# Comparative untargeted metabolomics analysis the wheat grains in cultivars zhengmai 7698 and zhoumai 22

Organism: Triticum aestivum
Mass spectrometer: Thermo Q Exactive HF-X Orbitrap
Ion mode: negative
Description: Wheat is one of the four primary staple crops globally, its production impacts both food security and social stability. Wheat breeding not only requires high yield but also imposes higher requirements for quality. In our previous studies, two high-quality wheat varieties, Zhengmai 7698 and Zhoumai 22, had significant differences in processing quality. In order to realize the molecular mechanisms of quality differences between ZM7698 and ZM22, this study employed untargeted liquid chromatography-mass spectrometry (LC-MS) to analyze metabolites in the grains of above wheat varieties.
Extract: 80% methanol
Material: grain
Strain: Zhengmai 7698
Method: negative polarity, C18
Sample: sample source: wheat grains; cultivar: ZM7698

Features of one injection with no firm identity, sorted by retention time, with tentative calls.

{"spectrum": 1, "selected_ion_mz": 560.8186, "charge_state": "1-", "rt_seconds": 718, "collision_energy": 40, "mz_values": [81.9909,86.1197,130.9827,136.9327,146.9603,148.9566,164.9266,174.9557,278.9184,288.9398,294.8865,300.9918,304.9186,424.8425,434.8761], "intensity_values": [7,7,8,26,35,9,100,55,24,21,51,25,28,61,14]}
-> Likely inorganic or metal-containing ion. (p = 0.80)

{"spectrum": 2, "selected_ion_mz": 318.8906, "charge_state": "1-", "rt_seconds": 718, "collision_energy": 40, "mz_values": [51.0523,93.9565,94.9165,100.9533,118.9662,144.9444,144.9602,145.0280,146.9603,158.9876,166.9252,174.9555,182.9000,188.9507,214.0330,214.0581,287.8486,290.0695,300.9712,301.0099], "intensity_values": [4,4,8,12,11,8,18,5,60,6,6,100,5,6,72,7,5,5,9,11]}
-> Likely inorganic or metal-containing ion. (p = 0.80)

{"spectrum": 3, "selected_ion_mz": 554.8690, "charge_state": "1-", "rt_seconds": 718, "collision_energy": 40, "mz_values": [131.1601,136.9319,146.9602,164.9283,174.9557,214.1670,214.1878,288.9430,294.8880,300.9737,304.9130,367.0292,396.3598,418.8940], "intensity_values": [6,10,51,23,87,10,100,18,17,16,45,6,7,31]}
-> Likely inorganic or metal-containing ion. (p = 0.80)

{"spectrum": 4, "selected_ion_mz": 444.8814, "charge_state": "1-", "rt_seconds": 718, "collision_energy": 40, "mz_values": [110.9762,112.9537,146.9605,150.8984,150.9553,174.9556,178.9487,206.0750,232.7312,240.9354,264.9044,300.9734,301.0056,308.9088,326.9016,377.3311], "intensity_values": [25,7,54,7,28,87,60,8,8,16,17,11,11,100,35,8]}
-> Likely inorganic or metal-containing ion. (p = 0.80)

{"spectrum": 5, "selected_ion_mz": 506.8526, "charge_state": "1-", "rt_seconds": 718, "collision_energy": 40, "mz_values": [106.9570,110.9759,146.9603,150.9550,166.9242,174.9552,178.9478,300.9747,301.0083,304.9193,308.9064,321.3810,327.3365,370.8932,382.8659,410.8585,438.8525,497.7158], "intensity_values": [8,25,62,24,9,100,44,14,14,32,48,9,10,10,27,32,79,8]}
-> Likely inorganic or metal-containing ion. (p = 0.80) The spectrum may be mixed.

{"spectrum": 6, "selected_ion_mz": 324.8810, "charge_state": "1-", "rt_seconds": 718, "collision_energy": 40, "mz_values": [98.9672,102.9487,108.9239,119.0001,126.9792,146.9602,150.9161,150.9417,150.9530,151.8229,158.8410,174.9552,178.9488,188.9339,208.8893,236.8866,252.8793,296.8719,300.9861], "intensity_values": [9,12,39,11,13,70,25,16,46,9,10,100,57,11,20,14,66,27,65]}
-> Likely inorganic or metal-containing ion. (p = 0.80) The spectrum may be mixed.

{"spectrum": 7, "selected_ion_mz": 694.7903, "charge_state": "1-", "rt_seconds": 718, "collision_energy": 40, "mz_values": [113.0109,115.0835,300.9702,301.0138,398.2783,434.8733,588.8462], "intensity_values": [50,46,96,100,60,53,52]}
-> Likely inorganic or metal-containing ion. This scan alone may not settle the call. (p = 0.78)

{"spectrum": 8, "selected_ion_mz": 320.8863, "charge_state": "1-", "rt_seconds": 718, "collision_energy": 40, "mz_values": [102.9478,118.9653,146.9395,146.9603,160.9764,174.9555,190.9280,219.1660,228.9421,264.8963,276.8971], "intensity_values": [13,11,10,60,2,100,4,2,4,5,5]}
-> Likely inorganic or metal-containing ion. (p = 0.80)

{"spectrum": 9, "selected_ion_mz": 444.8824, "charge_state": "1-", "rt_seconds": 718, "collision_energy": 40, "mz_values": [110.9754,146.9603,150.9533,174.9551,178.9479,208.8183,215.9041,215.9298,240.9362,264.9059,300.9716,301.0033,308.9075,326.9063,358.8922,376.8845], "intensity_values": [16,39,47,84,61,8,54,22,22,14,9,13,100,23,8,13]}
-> Likely inorganic or metal-containing ion. (p = 0.80)

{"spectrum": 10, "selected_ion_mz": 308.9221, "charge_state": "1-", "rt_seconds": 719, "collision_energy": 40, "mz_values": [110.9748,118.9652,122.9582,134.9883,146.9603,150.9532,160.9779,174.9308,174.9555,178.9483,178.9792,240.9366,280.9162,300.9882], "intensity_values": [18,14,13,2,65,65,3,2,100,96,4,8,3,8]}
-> Likely inorganic or metal-containing ion. (p = 0.80) The spectrum may be mixed.

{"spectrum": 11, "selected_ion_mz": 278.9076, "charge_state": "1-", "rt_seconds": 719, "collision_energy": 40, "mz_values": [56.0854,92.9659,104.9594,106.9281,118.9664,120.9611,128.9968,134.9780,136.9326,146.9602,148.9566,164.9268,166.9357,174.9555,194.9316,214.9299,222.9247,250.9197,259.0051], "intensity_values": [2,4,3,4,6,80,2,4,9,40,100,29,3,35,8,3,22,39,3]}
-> Likely inorganic or metal-containing ion. (p = 0.80) The spectrum may be mixed.

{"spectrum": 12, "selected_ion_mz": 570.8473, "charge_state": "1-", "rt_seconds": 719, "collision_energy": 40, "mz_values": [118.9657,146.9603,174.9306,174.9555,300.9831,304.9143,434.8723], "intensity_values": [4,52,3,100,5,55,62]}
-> Likely inorganic or metal-containing ion. (p = 0.80)

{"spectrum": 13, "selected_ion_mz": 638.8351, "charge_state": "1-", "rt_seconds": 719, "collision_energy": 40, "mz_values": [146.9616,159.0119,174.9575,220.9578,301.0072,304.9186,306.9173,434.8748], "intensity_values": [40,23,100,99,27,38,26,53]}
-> Likely inorganic or metal-containing ion. (p = 0.80)

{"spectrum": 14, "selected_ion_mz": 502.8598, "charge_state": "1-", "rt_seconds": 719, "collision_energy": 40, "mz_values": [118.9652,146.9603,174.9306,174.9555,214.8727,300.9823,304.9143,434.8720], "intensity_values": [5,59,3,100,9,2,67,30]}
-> Likely inorganic or metal-containing ion. (p = 0.80)

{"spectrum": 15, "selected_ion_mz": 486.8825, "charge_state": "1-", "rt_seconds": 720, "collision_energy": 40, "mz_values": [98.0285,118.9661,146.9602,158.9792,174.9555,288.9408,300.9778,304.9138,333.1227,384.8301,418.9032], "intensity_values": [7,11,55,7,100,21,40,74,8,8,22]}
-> Likely inorganic or metal-containing ion. (p = 0.80)

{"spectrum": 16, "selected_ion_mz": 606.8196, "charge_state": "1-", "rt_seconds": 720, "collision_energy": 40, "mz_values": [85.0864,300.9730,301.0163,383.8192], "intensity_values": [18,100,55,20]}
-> Likely inorganic or metal-containing ion. This scan alone may not settle the call. (p = 0.78)

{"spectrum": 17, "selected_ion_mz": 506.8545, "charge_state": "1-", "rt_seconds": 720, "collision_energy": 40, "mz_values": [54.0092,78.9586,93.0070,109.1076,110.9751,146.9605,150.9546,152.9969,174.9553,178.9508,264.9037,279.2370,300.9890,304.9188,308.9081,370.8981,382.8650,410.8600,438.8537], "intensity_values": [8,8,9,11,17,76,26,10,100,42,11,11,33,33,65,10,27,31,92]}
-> Likely inorganic or metal-containing ion. (p = 0.80) The spectrum may be mixed.

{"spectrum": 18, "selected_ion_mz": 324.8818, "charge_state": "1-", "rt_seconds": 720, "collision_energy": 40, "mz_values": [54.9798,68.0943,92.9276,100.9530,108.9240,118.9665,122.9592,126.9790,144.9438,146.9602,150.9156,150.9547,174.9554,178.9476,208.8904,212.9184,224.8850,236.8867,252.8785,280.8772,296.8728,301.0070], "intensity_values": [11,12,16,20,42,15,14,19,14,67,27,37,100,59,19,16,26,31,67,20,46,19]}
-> Likely inorganic or metal-containing ion. (p = 0.80)

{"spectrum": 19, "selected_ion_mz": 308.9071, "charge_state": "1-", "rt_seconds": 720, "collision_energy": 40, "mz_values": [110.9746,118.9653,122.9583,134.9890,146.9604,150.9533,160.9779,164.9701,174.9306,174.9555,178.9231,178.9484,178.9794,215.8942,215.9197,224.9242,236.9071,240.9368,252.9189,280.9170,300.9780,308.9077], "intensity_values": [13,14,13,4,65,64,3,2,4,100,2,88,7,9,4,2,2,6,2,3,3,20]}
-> Likely inorganic or metal-containing ion. (p = 0.80)
